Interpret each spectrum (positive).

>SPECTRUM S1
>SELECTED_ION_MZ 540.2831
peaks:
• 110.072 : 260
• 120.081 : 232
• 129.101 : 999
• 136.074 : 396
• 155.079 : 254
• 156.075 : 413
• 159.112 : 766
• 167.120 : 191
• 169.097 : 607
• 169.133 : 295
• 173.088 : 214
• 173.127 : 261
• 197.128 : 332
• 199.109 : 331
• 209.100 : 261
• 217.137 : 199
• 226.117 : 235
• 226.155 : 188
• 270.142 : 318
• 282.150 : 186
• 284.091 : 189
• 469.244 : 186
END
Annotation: Small ions: 169.133 C9H17N2O+, 120.081 C8H10N+. Often a marker: 120.081 (phenylalanine immonium); isomers are possible. RT = 3.7 min

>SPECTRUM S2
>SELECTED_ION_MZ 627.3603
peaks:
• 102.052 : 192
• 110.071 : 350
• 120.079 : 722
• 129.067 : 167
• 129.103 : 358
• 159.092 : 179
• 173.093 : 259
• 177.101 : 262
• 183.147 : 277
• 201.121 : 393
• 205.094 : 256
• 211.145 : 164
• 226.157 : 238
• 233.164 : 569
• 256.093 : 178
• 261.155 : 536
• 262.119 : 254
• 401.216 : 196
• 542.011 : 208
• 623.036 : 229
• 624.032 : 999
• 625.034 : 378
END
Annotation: Small ions: 110.071 C5H8N3+. Often a marker: 110.071 (histidine immonium); isomers are possible. RT = 4.5 min

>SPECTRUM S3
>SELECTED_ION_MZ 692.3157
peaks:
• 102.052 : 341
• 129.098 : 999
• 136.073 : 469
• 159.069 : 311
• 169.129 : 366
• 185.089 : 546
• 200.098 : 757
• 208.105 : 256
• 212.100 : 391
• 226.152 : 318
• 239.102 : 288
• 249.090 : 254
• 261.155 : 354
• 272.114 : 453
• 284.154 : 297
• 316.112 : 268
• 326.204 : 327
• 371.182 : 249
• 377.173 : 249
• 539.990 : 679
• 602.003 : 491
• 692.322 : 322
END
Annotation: Not annotated. RT = 3.9 min

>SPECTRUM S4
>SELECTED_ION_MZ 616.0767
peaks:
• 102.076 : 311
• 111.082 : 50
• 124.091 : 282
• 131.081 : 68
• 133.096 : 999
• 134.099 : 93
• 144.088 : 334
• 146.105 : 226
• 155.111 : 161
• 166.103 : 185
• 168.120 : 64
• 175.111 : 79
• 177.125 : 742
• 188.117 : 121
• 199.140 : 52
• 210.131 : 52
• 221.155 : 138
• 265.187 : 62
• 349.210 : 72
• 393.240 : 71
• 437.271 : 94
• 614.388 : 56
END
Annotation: Small ions: 133.096 C5H13N2O2+, 131.081 C5H11N2O2+. RT = 5.6 min

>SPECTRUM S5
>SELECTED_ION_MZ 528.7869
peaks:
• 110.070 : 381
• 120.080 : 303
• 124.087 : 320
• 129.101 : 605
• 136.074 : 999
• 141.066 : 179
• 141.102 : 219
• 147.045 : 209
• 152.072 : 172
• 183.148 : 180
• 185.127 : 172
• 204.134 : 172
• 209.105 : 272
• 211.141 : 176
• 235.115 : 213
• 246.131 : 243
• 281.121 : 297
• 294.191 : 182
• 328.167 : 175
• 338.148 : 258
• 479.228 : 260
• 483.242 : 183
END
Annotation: Small ions: 141.102 C7H13N2O+, 120.080 C8H10N+, 110.070 C5H8N3+. Often a marker: 120.080 (phenylalanine immonium), 110.070 (histidine immonium); isomers are possible. RT = 3.9 min

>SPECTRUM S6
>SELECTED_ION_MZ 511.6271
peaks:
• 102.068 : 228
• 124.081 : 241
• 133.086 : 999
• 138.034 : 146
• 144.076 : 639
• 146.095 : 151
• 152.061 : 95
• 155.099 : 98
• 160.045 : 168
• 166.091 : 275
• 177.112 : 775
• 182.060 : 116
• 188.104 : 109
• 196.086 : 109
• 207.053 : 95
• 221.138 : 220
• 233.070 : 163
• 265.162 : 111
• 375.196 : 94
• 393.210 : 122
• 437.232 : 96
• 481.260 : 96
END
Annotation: Small ions: 146.095 C10H12N+, 144.076 C5H10N3O2+, 133.086 C6H13O3+. Often a marker: 133.086 (polyethylene glycol unit); isomers are possible. RT = 5.3 min

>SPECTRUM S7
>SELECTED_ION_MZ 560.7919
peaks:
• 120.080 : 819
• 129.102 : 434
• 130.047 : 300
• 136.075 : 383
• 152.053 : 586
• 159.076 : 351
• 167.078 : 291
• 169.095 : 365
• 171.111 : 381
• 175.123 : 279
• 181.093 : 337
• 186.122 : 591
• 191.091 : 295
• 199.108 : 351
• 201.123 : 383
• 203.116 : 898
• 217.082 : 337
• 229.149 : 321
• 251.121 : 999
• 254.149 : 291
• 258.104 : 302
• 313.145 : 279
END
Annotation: Small ions: 159.076 C6H11N2O3+, 129.102 C6H13N2O+, 120.080 C8H10N+. Often a marker: 120.080 (phenylalanine immonium); isomers are possible. RT = 3.3 min

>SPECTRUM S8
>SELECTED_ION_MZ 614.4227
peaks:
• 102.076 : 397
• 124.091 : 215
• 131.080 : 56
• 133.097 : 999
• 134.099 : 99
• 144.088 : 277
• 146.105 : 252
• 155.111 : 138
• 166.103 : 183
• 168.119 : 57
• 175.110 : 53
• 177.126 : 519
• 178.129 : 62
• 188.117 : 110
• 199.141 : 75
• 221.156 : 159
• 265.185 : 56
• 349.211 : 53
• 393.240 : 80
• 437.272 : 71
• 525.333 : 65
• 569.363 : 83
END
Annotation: Small ions: 133.097 C5H13N2O2+, 131.080 C5H11N2O2+. RT = 5.6 min

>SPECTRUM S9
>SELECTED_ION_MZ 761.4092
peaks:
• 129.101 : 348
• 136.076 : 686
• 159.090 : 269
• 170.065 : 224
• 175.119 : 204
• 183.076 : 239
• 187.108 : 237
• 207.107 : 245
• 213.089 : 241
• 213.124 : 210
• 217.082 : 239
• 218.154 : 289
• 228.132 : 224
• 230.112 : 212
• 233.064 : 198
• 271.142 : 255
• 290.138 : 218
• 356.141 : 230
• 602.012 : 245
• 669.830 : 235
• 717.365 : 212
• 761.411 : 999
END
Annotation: Small ions: 159.090 C10H11N2+, 136.076 C8H10NO+. Often a marker: 159.090 (tryptophan immonium), 136.076 (tyrosine immonium); isomers are possible. RT = 4.1 min

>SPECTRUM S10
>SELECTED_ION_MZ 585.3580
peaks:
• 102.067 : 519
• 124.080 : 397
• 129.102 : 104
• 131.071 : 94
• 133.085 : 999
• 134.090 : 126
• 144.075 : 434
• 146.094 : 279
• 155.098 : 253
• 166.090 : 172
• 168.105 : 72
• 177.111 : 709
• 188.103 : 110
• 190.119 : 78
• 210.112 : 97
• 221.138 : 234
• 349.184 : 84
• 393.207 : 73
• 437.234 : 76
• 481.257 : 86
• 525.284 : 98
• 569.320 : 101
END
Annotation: Small ions: 129.102 C6H13N2O+. RT = 5.5 min

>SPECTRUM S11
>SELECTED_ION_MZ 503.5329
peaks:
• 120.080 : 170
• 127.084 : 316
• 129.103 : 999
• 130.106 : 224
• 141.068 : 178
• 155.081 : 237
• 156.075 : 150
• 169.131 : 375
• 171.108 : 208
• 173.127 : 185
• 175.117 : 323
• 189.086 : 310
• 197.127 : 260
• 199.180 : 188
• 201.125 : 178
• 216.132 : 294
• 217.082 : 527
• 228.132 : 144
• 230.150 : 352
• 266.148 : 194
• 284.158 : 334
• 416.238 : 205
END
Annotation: Small ions: 129.103 C6H13N2O+, 120.080 C8H10N+. Often a marker: 120.080 (phenylalanine immonium); isomers are possible. RT = 4.7 min

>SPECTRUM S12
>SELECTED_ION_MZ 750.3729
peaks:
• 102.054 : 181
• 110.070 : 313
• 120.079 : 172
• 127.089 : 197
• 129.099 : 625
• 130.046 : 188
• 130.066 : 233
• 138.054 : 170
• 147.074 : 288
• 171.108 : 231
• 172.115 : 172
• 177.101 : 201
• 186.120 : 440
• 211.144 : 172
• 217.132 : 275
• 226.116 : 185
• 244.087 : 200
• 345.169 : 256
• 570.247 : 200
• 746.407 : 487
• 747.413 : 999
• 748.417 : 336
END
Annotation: Small ions: 130.066 C9H8N+, 102.054 C4H8NO2+. Often a marker: 130.066 (indole methylene); isomers are possible. RT = 4.3 min

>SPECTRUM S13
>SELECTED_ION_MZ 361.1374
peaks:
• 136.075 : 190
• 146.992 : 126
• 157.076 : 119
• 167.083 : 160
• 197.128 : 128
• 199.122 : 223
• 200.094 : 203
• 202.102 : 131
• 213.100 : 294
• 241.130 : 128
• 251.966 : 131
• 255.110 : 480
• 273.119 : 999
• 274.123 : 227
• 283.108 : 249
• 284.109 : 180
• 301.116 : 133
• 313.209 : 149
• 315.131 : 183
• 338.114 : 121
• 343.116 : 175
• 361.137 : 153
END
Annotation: Tentative composition C18H21N2O6+. This scan alone may not settle the call. RT = 4.5 min

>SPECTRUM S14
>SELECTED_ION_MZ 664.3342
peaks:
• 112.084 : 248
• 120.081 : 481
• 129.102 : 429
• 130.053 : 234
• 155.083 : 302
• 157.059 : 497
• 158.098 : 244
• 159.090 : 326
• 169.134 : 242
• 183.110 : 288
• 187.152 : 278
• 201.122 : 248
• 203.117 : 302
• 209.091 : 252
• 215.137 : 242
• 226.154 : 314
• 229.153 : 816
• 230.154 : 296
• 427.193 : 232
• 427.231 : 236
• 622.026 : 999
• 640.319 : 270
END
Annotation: Small ions: 129.102 C6H13N2O+. RT = 4.2 min

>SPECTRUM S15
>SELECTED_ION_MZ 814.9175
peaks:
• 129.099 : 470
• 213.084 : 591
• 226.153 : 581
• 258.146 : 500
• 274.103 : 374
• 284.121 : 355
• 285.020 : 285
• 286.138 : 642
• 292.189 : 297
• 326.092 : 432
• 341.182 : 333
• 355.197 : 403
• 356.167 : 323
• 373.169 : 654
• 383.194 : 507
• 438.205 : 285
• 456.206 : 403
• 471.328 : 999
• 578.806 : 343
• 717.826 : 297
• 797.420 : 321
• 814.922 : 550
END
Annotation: Unassigned. RT = 3.5 min

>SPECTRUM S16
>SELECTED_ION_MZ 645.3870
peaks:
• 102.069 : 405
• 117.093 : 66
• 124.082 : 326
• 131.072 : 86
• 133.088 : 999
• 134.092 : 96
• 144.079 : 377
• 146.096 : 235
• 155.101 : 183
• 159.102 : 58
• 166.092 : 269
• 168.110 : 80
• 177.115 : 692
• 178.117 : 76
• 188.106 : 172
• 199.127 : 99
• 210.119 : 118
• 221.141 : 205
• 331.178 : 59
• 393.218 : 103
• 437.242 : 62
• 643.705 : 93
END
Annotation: Small ions: 159.102 C8H15O3+, 146.096 C10H12N+. RT = 5.6 min

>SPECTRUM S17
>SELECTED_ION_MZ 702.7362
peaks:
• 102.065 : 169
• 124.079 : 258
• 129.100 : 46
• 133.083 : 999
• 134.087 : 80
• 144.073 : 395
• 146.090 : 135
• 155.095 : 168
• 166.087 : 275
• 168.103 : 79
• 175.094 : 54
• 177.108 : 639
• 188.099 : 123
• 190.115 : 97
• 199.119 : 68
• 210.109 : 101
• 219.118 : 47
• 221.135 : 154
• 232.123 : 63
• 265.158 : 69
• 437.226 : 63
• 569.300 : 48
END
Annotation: Small ions: 166.087 C9H12NO2+, 102.065 C3H8N3O+. RT = 5.8 min

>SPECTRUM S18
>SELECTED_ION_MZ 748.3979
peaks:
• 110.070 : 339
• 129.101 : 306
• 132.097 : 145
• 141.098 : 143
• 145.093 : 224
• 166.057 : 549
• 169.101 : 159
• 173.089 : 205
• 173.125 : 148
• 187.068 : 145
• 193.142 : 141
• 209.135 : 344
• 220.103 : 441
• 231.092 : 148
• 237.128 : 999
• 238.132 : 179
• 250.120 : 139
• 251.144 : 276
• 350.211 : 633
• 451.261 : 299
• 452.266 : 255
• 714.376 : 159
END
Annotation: Small ions: 169.101 C13H13+, 110.070 C5H8N3+. Often a marker: 110.070 (histidine immonium); isomers are possible. RT = 3.8 min

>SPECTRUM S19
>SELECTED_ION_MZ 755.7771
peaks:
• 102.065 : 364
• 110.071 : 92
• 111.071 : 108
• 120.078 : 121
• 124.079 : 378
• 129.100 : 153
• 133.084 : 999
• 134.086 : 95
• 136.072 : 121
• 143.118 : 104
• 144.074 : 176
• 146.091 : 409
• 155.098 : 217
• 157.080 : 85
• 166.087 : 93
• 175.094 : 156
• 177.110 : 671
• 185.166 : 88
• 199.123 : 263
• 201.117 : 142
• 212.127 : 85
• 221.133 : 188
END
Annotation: Small ions: 102.065 C3H8N3O+. RT = 5.9 min

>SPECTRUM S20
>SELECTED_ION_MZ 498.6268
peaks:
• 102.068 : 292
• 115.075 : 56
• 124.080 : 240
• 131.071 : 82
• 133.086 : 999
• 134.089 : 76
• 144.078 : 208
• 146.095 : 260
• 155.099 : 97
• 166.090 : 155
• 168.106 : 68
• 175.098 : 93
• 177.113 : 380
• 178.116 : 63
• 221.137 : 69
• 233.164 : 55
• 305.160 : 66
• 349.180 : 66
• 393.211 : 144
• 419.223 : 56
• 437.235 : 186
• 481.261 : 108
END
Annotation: Small ions: 133.086 C6H13O3+, 131.071 C6H11O3+. Often a marker: 133.086 (polyethylene glycol unit); isomers are possible. RT = 5.3 min

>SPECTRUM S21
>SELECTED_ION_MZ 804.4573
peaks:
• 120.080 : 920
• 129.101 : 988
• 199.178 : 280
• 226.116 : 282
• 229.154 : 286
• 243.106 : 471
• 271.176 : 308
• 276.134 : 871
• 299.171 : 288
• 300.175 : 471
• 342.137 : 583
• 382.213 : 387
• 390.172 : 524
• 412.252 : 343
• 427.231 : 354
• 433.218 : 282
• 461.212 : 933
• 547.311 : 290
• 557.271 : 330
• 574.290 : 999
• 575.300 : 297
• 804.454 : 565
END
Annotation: Small ions: 120.080 C8H10N+. Often a marker: 120.080 (phenylalanine immonium); isomers are possible. RT = 4.7 min

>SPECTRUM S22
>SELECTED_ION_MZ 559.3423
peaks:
• 110.071 : 254 [C5H8N3+]
• 129.102 : 444 [C6H13N2O+]
• 136.075 : 373 [C8H10NO+]
• 143.081 : 314 [C6H11N2O2+]
• 155.116 : 282
• 171.111 : 501
• 173.129 : 470
• 174.089 : 338
• 183.109 : 299 [C4H15N4O4+]
• 184.074 : 267 [C10H8N4+•]
• 185.088 : 264
• 201.121 : 251
• 202.080 : 466
• 228.132 : 427
• 240.132 : 314
• 269.159 : 284
• 287.169 : 566
• 297.154 : 999
• 315.164 : 891 [C13H23N4O5+]
• 316.170 : 262
• 400.254 : 587 [C18H34N5O5+]
• 428.251 : 360
END
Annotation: Tentative composition C25H47N6O8+. RT = 4.1 min

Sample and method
Organism: Homo sapiens
Mass spectrometer: maXis
Preparation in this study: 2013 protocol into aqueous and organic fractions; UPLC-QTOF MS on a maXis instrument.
Method: aqueous extract, maXis
Material: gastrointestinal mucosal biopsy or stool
Study: Human dataset
Tags: Human, Gastrointestinal tract
